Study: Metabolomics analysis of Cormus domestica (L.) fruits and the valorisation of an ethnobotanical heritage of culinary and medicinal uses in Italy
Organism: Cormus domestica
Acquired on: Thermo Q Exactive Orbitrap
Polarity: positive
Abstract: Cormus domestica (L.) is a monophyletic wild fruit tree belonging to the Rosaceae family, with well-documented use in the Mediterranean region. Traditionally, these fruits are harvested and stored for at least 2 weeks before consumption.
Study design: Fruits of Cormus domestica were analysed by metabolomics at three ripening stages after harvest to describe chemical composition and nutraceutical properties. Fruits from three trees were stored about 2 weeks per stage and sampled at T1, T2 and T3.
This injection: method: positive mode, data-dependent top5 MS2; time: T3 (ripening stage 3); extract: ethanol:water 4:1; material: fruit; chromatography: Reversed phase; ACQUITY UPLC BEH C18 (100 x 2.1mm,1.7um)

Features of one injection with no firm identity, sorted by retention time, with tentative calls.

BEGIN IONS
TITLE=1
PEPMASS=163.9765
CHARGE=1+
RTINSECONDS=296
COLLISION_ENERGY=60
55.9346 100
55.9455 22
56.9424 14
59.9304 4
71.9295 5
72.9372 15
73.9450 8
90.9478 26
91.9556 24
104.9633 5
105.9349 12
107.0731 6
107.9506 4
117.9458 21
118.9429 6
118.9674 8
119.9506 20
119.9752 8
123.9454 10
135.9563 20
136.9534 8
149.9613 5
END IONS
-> Reads as inorganic or metal-containing ion. Confidence 0.80.

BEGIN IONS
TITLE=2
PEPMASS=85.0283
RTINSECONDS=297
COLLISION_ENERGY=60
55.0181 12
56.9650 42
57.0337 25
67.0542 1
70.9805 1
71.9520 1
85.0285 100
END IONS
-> Precursor loses CO to 57.0337, CH2O to 55.0181. The ion is C4H5O2+.

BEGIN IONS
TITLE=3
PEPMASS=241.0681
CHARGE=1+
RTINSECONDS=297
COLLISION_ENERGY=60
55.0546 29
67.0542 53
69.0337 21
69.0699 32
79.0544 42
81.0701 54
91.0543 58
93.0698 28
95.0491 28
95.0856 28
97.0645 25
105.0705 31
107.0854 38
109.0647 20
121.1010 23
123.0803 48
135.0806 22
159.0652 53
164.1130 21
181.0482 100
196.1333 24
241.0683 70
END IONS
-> Precursor loses C2H4O2 to 181.0482. Tentatively triacetin, CC(=O)OCC(COC(C)=O)OC(C)=O or a related isomer (C9H14O6, [M+Na]+). Confidence 0.59.
Structure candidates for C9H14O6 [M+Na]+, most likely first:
  0.28 triacetin, CC(=O)OCC(COC(C)=O)OC(C)=O
  0.72 none of these

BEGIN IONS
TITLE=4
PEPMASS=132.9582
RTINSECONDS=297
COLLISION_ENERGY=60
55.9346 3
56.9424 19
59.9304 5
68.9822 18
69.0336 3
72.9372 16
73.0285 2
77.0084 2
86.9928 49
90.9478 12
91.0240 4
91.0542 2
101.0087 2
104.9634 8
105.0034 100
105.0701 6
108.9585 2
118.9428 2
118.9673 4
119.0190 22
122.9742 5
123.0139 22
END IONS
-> No confident match or formula. The spectrum may be mixed.

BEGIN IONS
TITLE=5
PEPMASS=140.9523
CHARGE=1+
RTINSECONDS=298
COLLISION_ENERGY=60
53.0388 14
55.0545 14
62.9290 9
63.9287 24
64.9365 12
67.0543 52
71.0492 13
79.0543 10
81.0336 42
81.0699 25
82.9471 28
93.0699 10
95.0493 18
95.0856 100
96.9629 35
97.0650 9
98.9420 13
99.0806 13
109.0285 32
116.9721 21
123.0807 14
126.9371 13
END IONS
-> Precursor loses C2H2O to 98.9420, CO2 to 96.9629.

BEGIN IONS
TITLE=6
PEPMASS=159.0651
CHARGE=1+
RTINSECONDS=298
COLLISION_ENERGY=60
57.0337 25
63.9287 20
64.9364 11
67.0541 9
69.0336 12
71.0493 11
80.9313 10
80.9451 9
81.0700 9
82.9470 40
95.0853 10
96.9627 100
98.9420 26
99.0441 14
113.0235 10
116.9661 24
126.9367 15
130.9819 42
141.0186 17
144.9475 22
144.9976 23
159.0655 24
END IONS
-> Precursor loses C2H6O to 113.0235, C2H4O2 to 99.0441. Tentative composition C7H11O4+. Possibly formed in the source. Some main peaks are unassigned, so the spectrum may be mixed.

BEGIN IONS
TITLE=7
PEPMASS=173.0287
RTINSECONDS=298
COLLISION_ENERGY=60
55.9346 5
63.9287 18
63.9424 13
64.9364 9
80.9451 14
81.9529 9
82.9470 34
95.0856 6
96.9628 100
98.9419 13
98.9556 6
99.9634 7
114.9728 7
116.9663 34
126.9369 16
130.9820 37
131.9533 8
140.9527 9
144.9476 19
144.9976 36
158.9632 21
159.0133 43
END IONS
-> Reads as inorganic or metal-containing ion. Confidence 0.80. The spectrum may be mixed.

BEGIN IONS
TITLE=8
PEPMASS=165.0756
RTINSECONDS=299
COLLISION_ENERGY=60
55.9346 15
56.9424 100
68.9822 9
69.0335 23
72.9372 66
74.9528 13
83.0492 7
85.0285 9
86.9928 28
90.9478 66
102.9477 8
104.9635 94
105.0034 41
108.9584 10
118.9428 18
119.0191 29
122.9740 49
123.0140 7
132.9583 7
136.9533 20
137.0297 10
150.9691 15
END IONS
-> Ion C6H13O5+, likely [M+H]+ of C6H12O5; structure open. Some main peaks are unassigned, so the spectrum may be mixed. The spectrum may be mixed.

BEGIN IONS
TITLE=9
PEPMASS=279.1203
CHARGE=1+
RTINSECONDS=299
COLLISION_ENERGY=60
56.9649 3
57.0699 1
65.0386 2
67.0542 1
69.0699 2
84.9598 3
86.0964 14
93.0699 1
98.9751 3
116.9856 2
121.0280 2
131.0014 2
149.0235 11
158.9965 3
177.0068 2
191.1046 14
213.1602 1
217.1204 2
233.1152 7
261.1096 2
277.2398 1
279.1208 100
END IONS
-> Precursor loses H2O to 261.1096, CH2O2 to 233.1152. Low-mass fragments fit 93.0699 C7H9+, 86.0964 C5H12N+, 69.0699 C5H9+, 67.0542 C5H7+, 65.0386 C5H5+. Often a marker: 86.0964 (leucine or isoleucine immonium); isomers are possible.

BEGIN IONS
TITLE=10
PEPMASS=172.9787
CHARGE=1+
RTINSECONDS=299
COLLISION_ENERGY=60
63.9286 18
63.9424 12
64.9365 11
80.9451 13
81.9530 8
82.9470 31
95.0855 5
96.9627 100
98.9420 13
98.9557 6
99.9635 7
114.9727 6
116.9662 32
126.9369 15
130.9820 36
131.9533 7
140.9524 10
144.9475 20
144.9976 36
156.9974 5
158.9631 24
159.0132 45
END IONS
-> Reads as inorganic or metal-containing ion. Confidence 0.80.

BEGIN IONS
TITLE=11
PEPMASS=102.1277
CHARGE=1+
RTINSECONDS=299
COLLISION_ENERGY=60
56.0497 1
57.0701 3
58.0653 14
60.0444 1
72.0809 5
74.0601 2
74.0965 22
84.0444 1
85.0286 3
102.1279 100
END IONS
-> Precursor loses C2H4 to 74.0965, C2H7N to 57.0701. [M+H]+ of C6H15N; best candidate, uncertain: Triethylamine, CCN(CC)CC. Class: Organonitrogen compounds. Confidence 0.62.
Structure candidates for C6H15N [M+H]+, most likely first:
  0.62 Triethylamine, CCN(CC)CC
  0.38 none of these

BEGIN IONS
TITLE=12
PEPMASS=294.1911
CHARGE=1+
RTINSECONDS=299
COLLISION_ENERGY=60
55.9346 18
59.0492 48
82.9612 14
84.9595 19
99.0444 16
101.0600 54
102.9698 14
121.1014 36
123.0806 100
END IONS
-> Tentative composition C13H28NO6+. The call may need more than this one scan. Confidence 0.78.

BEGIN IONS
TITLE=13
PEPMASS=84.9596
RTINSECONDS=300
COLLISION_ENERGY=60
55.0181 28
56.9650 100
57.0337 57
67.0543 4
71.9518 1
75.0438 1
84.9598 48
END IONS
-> Reads as inorganic or metal-containing ion. Confidence 0.80. The spectrum may be mixed.

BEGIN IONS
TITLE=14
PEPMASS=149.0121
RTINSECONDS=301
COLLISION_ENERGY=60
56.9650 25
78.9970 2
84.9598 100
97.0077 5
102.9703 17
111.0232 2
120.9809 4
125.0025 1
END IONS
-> Probably not a sample metabolite as such: calcium adduct ion, CaC3H9O4+. Confidence 0.72.

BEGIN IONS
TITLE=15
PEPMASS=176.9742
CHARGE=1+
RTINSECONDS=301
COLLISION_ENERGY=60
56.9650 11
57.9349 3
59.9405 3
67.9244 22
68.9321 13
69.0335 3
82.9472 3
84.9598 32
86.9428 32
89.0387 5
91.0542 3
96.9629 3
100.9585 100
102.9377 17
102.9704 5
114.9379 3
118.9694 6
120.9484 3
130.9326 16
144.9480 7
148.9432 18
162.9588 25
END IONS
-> Reads as inorganic or metal-containing ion. Confidence 0.80.

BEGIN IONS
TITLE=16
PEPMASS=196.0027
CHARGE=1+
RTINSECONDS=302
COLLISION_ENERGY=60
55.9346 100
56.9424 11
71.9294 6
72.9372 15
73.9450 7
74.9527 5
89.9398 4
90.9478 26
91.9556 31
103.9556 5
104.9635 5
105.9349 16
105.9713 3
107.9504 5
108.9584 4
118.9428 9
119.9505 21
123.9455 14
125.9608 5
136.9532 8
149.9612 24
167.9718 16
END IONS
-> Reads as inorganic or metal-containing ion. Confidence 0.80.

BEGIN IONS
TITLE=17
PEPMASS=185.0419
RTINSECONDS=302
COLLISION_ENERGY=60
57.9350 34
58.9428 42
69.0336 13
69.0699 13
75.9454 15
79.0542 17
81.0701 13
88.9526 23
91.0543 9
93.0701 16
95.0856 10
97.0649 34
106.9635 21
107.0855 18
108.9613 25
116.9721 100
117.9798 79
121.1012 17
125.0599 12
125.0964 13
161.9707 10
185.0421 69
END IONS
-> Tentative composition C6H10NaO5+. Some main peaks are unassigned, so the spectrum may be mixed.

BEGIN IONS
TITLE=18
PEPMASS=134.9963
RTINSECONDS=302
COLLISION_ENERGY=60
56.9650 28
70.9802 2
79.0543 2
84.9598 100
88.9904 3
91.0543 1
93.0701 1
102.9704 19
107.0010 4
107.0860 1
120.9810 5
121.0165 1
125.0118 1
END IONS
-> Probably not a sample metabolite as such: calcium adduct ion, CaC2H7O4+. Confidence 0.78.

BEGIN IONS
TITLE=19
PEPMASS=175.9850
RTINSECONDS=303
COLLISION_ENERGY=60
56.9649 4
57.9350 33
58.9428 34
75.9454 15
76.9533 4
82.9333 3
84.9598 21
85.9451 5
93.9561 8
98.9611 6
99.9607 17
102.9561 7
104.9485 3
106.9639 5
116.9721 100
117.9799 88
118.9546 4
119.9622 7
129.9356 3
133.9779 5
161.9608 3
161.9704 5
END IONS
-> Reads as inorganic or metal-containing ion. Confidence 0.80.

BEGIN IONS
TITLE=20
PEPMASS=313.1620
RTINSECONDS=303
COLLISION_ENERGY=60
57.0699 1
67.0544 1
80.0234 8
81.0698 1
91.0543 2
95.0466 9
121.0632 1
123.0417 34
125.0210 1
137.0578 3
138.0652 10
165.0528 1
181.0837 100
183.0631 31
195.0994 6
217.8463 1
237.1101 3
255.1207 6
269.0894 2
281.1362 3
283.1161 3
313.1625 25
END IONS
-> Ion C14H26NaO6+, likely [M+Na]+ of C14H26O6; structure open. Confidence 0.89.

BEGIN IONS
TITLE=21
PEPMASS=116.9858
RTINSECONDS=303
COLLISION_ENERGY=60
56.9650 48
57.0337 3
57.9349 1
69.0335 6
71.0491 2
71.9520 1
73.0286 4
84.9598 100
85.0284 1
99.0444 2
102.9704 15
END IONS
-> Reads as inorganic or metal-containing ion. Confidence 0.80.

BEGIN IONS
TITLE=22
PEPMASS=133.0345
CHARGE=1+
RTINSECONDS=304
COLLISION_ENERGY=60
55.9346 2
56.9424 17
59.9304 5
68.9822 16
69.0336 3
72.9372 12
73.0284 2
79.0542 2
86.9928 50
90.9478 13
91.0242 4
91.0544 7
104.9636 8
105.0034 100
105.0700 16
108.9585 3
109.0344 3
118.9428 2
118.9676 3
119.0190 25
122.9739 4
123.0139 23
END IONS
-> Probably not a sample metabolite as such: magnesium adduct ion, MgC3H9O4+. Confidence 0.97. The spectrum may be mixed.
